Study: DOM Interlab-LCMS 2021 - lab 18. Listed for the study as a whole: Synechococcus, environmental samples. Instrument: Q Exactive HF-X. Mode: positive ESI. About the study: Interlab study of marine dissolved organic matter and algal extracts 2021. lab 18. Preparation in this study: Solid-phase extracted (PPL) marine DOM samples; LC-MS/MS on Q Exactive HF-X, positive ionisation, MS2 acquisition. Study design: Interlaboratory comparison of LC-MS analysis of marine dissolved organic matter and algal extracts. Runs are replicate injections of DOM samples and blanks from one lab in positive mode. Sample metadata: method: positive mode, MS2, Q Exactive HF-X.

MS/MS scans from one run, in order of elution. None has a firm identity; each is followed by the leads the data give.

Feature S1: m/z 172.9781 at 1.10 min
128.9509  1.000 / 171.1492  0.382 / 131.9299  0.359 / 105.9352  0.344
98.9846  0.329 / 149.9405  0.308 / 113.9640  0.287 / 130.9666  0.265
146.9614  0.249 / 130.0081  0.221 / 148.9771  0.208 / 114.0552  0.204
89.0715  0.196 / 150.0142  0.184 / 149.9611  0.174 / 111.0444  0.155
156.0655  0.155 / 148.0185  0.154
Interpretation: Probably not a sample metabolite as such: iron adduct ion, FeC5H6N2Na+.

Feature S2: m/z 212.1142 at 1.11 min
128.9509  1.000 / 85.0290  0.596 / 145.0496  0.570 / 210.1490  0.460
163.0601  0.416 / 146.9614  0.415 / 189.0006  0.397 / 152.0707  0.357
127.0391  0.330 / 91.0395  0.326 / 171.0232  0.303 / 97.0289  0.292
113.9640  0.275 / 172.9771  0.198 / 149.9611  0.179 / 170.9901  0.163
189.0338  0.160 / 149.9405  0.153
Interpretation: The ion is C7H18NO6+. A better scan would help confirm this. Some main peaks are unassigned, so the spectrum may be mixed.

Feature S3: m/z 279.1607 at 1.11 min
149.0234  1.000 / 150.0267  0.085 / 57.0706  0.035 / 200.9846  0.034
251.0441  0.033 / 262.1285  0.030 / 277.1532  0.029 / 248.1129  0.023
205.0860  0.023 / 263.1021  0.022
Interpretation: Tentatively Dibutyl phthalate, CCCCOC(=O)c1ccccc1C(=O)OCCCC or a related isomer (C16H22O4, [M+H]+). Class: Benzene and substituted derivatives.
Assigned peaks: m/z 149.0234 C8H5O3+
Ranked candidates for C16H22O4 [M+H]+: Dibutyl phthalate, CCCCOC(=O)c1ccccc1C(=O)OCCCC (32%); Butyl isobutyl phthalate, CCCCOC(=O)c1ccccc1C(=O)OCC(C)C (16%); Octyl hydrogen phthalate, CCCCCCCCOC(=O)c1ccccc1C(=O)O (5%); Diisobutyl phthalate, CC(C)COC(=O)c1ccccc1C(=O)OCC(C)C (5%); not listed (42%)

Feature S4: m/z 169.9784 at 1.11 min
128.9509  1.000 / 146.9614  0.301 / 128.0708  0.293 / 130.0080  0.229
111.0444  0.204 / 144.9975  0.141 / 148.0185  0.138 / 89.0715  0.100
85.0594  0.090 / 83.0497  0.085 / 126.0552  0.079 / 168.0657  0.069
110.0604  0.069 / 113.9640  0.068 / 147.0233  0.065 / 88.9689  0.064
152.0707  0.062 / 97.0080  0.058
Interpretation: Probably not a sample metabolite as such: iron adduct ion, FeC4H6N2O2+.

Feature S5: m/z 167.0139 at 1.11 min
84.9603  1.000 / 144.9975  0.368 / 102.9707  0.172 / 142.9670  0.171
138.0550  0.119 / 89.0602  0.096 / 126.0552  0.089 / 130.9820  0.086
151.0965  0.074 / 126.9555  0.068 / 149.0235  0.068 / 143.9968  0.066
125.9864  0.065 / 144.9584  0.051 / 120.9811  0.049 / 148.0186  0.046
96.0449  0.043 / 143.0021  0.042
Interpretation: Reads as inorganic or metal-containing ion. A better scan would help confirm this.

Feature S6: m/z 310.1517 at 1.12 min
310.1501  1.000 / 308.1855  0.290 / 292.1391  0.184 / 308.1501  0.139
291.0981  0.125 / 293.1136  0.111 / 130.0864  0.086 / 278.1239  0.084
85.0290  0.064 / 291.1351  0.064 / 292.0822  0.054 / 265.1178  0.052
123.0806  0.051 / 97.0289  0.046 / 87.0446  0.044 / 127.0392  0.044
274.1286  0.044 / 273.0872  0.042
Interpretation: C12H24NO8+; most likely C12H23NO8 as [M+H]+. No structure assigned. A better scan would help confirm this.
Assigned peaks: m/z 85.0290 C4H5O2+; m/z 87.0446 C4H7O2+; m/z 97.0289 C5H5O2+; m/z 123.0806 C8H11O+; m/z 127.0392 C6H7O3+; m/z 130.0864 C6H12NO2+; m/z 274.1286 C12H20NO6+ (2 H2O lost); m/z 278.1239 C11H20NO7+ (CH4O lost); m/z 292.1391 C12H22NO7+ (H2O lost); m/z 310.1501 C12H24NO8+ (precursor)

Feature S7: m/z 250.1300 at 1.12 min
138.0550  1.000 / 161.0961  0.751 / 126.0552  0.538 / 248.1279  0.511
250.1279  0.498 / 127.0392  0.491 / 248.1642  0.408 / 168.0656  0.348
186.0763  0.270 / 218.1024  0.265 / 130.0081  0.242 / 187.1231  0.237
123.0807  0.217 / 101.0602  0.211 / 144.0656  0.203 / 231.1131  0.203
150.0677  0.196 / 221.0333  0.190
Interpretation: C10H20NO6+; most likely C10H19NO6 as [M+H]+. No structure assigned. Class: Organooxygen compounds.
Assigned peaks: m/z 101.0602 C5H9O2+; m/z 123.0807 C8H11O+; m/z 126.0552 C6H8NO2+; m/z 127.0392 C6H7O3+; m/z 138.0550 C7H8NO2+; m/z 144.0656 C6H10NO3+; m/z 150.0677 C9H10O2+•; m/z 168.0656 C8H10NO3+ (C2H10O3 lost); m/z 186.0763 C8H12NO4+ (C2H8O2 lost); m/z 218.1024 C9H16NO5+ (CH4O lost); m/z 250.1279 C10H20NO6+ (precursor)

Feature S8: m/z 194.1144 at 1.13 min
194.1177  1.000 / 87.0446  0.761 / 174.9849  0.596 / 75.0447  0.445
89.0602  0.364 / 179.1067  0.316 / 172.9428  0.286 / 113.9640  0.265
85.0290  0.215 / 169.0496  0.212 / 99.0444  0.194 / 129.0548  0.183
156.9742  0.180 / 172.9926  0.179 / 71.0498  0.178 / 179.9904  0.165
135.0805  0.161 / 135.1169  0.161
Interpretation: Fragments with one fitting formula: 99.0444 C5H7O2+, 89.0602 C4H9O2+, 87.0446 C4H7O2+, 85.0290 C4H5O2+, 75.0447 C3H7O2+, 71.0498 C4H7O+. Possible markers: 89.0602 (polyethylene glycol unit).

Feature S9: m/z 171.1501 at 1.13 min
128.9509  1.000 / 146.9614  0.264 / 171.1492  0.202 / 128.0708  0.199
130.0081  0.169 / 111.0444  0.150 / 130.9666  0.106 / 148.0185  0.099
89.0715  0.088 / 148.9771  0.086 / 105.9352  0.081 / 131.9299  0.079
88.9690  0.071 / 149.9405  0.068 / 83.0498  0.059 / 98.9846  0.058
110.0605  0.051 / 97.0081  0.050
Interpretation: Tentative composition C9H19N2O+. A better scan would help confirm this. Some main peaks are unassigned, so the spectrum may be mixed.

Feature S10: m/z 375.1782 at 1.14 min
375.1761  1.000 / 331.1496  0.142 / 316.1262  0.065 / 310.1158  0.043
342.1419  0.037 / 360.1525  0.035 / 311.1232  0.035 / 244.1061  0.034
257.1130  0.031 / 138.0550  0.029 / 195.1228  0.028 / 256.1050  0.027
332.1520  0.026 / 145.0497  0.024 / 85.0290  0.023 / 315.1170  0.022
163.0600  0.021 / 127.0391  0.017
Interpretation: C16H27N2O8+; most likely C16H26N2O8 as [M+H]+. No structure assigned.
Assigned peaks: m/z 85.0290 C4H5O2+; m/z 127.0391 C6H7O3+; m/z 138.0550 C7H8NO2+; m/z 145.0497 C6H9O4+; m/z 163.0600 C6H11O5+; m/z 195.1228 C8H19O5+; m/z 244.1061 C10H16N2O5+•; m/z 256.1050 C11H16N2O5+•; m/z 257.1130 C11H17N2O5+; m/z 310.1158 C14H18N2O6+•; m/z 311.1232 C14H19N2O6+ (C2H8O2 lost); m/z 316.1262 C13H20N2O7+•; m/z 331.1496 C14H23N2O7+ (C2H4O lost); m/z 342.1419 C15H22N2O7+•; m/z 360.1525 C15H24N2O8+•; m/z 375.1761 C16H27N2O8+ (precursor)

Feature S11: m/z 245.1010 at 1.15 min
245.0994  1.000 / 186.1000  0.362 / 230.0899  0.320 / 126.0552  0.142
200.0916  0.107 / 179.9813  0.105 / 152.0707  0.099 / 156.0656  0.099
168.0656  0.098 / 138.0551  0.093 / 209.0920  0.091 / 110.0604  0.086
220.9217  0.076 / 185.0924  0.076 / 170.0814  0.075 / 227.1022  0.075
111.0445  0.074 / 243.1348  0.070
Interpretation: Fragments with one fitting formula: 111.0445 C6H7O2+.

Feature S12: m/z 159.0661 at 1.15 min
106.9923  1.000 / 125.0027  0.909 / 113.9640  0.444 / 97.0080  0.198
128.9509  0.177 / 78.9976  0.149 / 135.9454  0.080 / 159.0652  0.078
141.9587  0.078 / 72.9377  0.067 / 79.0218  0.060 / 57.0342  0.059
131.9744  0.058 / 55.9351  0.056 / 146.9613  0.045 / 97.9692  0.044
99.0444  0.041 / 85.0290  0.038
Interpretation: Tentative composition C7H11O4+. A better scan would help confirm this. Some main peaks are unassigned, so the spectrum may be mixed.

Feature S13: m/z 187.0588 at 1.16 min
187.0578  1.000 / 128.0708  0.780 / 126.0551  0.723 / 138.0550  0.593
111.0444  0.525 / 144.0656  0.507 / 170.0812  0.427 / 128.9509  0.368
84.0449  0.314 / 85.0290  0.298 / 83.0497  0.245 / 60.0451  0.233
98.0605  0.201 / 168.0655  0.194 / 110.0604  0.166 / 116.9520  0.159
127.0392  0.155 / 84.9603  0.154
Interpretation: Tentative composition C6H12NaO5+. A better scan would help confirm this. Some main peaks are unassigned, so the spectrum may be mixed.

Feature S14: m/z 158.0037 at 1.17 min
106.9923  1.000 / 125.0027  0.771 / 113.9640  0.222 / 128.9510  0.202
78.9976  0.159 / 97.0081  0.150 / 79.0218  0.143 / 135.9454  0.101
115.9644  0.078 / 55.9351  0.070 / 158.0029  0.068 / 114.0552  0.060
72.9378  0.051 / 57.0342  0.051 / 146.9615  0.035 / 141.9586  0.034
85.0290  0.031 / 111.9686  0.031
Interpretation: Unassigned.

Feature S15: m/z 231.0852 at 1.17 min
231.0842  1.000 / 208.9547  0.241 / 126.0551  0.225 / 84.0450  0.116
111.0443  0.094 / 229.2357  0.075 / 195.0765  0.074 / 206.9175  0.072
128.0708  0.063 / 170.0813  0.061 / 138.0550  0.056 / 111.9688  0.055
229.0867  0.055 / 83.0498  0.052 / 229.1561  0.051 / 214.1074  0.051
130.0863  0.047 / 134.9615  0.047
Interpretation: The ion is C8H16NaO6+. This ion alone may not settle the call.

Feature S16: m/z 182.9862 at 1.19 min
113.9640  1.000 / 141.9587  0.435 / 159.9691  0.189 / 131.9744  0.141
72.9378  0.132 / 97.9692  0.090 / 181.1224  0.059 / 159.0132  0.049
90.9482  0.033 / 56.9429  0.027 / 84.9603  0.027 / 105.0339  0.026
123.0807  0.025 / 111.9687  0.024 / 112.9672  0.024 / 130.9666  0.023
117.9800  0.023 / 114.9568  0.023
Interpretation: Reads as inorganic or metal-containing ion.

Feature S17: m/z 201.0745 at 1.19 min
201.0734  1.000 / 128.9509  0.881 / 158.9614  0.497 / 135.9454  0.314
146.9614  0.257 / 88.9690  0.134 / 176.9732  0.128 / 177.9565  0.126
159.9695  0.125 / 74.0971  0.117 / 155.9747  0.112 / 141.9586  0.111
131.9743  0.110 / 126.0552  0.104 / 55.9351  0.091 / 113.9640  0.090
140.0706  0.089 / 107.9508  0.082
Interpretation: Unknown.

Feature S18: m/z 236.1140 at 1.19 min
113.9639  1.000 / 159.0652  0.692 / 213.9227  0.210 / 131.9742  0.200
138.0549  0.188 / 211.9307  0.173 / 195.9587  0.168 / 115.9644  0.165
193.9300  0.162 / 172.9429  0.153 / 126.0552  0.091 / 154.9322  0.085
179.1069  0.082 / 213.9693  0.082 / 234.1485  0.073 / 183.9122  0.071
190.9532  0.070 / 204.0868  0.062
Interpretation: Tentative composition C9H18NO6+. A better scan would help confirm this. Some main peaks are unassigned, so the spectrum may be mixed.

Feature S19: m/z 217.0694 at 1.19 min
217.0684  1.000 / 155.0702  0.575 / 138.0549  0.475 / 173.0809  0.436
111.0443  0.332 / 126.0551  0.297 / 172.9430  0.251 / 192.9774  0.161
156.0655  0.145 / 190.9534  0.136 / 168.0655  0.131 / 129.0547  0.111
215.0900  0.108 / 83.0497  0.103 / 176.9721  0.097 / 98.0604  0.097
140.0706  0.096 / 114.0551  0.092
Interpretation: The ion is C7H14NaO6+. This ion alone may not settle the call.

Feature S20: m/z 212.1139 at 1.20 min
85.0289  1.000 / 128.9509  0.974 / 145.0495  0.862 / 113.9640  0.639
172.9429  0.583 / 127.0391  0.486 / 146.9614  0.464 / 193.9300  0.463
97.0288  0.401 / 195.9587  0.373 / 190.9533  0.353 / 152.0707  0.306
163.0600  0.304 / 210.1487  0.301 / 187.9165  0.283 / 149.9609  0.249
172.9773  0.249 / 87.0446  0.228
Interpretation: Tentatively Methyl beta-galactoside, COC1OC(CO)C(O)C(O)C1O or a related isomer (C7H14O6, [M+NH4]+).

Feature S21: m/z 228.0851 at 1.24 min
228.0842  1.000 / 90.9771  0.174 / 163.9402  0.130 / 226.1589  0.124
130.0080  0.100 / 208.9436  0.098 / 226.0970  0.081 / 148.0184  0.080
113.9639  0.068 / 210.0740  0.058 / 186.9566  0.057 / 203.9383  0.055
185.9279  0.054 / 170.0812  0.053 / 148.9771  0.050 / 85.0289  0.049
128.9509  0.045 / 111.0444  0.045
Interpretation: Tentative composition C8H15NNaO5+. This ion alone may not settle the call.

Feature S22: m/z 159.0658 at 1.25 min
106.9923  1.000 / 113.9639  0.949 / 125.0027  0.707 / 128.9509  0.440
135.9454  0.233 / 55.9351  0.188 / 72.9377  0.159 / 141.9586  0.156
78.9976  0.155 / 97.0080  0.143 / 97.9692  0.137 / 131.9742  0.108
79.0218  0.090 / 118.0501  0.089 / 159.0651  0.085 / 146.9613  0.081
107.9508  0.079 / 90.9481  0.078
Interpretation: Tentative composition C7H11O4+. A better scan would help confirm this. Some main peaks are unassigned, so the spectrum may be mixed.

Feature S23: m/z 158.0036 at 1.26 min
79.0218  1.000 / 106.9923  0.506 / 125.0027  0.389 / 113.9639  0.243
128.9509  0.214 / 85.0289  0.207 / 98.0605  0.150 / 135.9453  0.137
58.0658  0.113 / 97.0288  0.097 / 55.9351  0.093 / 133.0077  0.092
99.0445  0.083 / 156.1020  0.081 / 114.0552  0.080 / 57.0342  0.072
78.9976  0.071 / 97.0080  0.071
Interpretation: Fragments with one fitting formula: 97.0288 C5H5O2+, 85.0289 C4H5O2+.

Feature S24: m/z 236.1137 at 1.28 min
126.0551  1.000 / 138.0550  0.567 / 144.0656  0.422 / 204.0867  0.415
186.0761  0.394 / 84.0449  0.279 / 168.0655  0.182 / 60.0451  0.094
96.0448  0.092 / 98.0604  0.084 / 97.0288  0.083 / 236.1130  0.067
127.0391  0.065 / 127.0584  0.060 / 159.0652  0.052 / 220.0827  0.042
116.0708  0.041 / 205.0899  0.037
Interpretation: [M+H]+ of C9H17NO6; probably Methyl 2-acetamido-2-deoxy-glucopyranoside, COC1OC(CO)C(O)C(O)C1NC(C)=O or a near isomer. Class: Organooxygen compounds.
Assigned peaks: m/z 60.0451 C2H6NO+; m/z 84.0449 C4H6NO+; m/z 96.0448 C5H6NO+; m/z 97.0288 C5H5O2+; m/z 98.0604 C5H8NO+; m/z 116.0708 C5H10NO2+; m/z 126.0551 C6H8NO2+; m/z 127.0391 C6H7O3+; m/z 138.0550 C7H8NO2+ (C2H10O4 lost); m/z 144.0656 C6H10NO3+ (C3H8O3 lost); m/z 159.0652 C7H11O4+ (C2H7NO2 lost); m/z 168.0655 C8H10NO3+ (CH8O3 lost); m/z 186.0761 C8H12NO4+ (CH6O2 lost); m/z 204.0867 C8H14NO5+ (CH4O lost); m/z 220.0827 C8H14NO6+ (CH4 lost); m/z 236.1130 C9H18NO6+ (precursor)

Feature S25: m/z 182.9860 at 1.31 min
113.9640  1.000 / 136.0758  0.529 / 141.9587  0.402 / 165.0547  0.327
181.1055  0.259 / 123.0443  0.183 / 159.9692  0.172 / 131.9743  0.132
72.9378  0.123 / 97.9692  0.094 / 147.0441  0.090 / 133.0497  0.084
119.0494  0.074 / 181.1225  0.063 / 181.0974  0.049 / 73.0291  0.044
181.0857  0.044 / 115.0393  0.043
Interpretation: Probably not a sample metabolite as such: iron adduct ion, FeC5H7N2O2+.
